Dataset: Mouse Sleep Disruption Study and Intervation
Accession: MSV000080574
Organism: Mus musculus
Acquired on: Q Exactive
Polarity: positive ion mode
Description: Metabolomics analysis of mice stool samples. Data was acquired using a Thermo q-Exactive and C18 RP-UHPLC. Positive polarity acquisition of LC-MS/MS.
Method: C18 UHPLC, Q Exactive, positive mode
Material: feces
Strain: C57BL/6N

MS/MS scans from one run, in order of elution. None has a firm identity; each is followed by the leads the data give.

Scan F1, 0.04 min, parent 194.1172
194.117 100 precursor
135.044 49 C8H7O2+ loss of C3H9N
58.066 16 C3H8N+
136.047 5
170.973 4
177.055 4
153.027 4
141.970 4
145.028 3
107.049 2 C7H7O+ loss of C4H9NO
Interpretation: Ion C11H16NO2+, likely [M+H]+ of C11H15NO2; structure open. This scan alone may not settle the call.
Ranked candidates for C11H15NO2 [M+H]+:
- Butyl 4-aminobenzoate, CCCCOC(=O)c1ccc(N)cc1 0.08
- CNC(C)Cc1cccc(C(=O)O)c1 (in silico) 0.05
- 4-[2-(methylamino)propyl]benzoic acid, CNC(C)Cc1ccc(C(=O)O)cc1 0.03
- something else 0.84

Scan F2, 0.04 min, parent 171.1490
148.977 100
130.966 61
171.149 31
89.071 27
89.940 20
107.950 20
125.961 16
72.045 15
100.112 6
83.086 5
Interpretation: Ion formula probably C9H19N2O+. Some main peaks are unassigned, so the spectrum may be mixed.

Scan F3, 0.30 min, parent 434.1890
434.189 100 precursor
169.097 41 C8H13N2O2+
201.069 25
72.081 20 C4H10N+
127.086 16 C6H11N2O+
198.985 13
323.156 12 C12H27N4O2S2+
70.065 9 C4H8N+
416.178 7 C17H30N5O3S2+ loss of H2O
84.081 6 C5H10N+
Interpretation: Ion C17H32N5O4S2+, likely [M+H]+ of C17H31N5O4S2; structure open.

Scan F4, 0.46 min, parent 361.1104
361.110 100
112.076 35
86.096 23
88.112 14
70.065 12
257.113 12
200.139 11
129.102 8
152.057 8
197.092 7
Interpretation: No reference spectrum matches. No confident formula. Fragments with one fitting formula: 88.112 C5H14N+, 86.096 C5H12N+, 70.065 C4H8N+. Possible markers: 86.096 (leucine or isoleucine immonium), 70.065 (proline immonium).

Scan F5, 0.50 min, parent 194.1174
194.118 100 precursor
135.044 51 C8H7O2+ loss of C3H9N
86.096 23 C5H12N+
58.066 19 C3H8N+
129.102 16
84.081 13 C5H10N+
177.054 12
153.055 10
145.028 9
70.065 6 C4H8N+
Interpretation: Ion C11H16NO2+, likely [M+H]+ of C11H15NO2; structure open.

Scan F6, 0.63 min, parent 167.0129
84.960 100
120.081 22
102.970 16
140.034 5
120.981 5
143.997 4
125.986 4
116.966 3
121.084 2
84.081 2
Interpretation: Likely calcium adduct ion: CaC5H7N2O2+.

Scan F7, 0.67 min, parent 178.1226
178.122 100 precursor
119.049 49 C8H7O+ loss of C3H9N
58.066 21 C3H8N+ dimethyliminium
91.054 11 C7H7+ loss of C4H9NO
128.951 8
120.052 4
146.961 4
135.945 3
155.975 3
137.060 3
Interpretation: Likely trimethyl(phenacyl)azanium, C[N+](C)(C)CC(=O)c1ccccc1 (C11H16NO, [M]+).
Ranked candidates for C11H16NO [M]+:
- trimethyl(phenacyl)azanium, C[N+](C)(C)CC(=O)c1ccccc1 0.75
- something else 0.25

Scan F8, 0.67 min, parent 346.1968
86.096 100 C5H12N+
185.165 74 C10H21N2O+
72.081 65 C4H10N+
213.160 25 C11H21N2O2+
105.066 16 C3H9N2O2+
216.098 15 C8H14N3O4+
60.045 13 C2H6NO+
186.168 9
84.081 9 C5H10N+
181.060 7 C8H9N2O3+
Interpretation: Ion C15H28N3O6+, likely [M+H]+ of C15H27N3O6; structure open.
Ranked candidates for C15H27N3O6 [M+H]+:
- Val-Leu-Asp, CC(C)CC(NC(=O)C(N)C(C)C)C(=O)NC(CC(=O)O)C(=O)O 0.11
- Val-Ile-Asp, CCC(C)C(NC(=O)C(N)C(C)C)C(=O)NC(CC(=O)O)C(=O)O 0.05
- Leu-Val-Asp, CC(C)CC(N)C(=O)NC(C(=O)NC(CC(=O)O)C(=O)O)C(C)C 0.03
- something else 0.81

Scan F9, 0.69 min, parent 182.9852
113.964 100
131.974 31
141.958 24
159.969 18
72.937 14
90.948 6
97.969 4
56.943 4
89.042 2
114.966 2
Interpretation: Likely inorganic or metal-containing ion.

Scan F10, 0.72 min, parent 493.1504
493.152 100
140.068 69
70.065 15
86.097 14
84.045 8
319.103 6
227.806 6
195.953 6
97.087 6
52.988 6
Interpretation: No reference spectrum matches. No confident formula. Fragments with one fitting formula: 86.097 C5H12N+, 84.045 C4H6NO+, 70.065 C4H8N+. Possible markers: 86.097 (leucine or isoleucine immonium), 70.065 (proline immonium).

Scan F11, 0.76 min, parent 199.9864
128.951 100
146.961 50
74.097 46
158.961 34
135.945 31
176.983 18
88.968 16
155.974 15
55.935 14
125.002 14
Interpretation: Likely inorganic or metal-containing ion.

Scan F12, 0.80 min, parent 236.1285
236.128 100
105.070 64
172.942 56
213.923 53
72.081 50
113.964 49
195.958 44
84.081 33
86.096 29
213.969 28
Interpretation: Composition C13H18NO3+; not identified further. This scan alone may not settle the call.

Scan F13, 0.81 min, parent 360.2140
86.096 100 C5H12N+
185.165 76 C10H21N2O+
72.081 64 C4H10N+
213.159 31 C11H21N2O2+
148.060 21 C5H10NO4+
84.081 9 C5H10N+
261.144 8 C11H21N2O5+ loss of C5H9NO
186.168 7
129.102 6 C6H13N2O+
199.180 6 C11H23N2O+
Interpretation: Tentatively Leu-Val-Glu, CC(C)CC(N)C(=O)NC(C(=O)NC(CCC(=O)O)C(=O)O)C(C)C or a related isomer (C16H29N3O6, [M+H]+).
Ranked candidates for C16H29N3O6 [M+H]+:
- Leu-Val-Glu, CC(C)CC(N)C(=O)NC(C(=O)NC(CCC(=O)O)C(=O)O)C(C)C 0.08
- Val-Leu-Glu, CC(C)CC(NC(=O)C(N)C(C)C)C(=O)NC(CCC(=O)O)C(=O)O 0.06
- something else 0.86

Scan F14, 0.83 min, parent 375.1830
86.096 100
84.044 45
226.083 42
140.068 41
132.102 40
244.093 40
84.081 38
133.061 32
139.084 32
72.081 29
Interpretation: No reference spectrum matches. No confident formula. Fragments with one fitting formula: 86.096 C5H12N+, 84.081 C5H10N+, 84.044 C4H6NO+, 72.081 C4H10N+. Possible markers: 86.096 (leucine or isoleucine immonium), 84.081 (lysine or pipecolate immonium), 84.044 (glutamate or glutamine fragment).

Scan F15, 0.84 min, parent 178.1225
178.122 100 precursor
119.049 46 C8H7O+ loss of C3H9N
58.066 19 C3H8N+ dimethyliminium
91.054 11 C7H7+ loss of C4H9NO
128.951 7
120.052 4
146.961 4
135.945 3
155.975 2
55.935 2
Interpretation: Likely trimethyl(phenacyl)azanium, C[N+](C)(C)CC(=O)c1ccccc1 (C11H16NO, [M]+).
Ranked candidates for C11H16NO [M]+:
- trimethyl(phenacyl)azanium, C[N+](C)(C)CC(=O)c1ccccc1 0.75
- something else 0.25
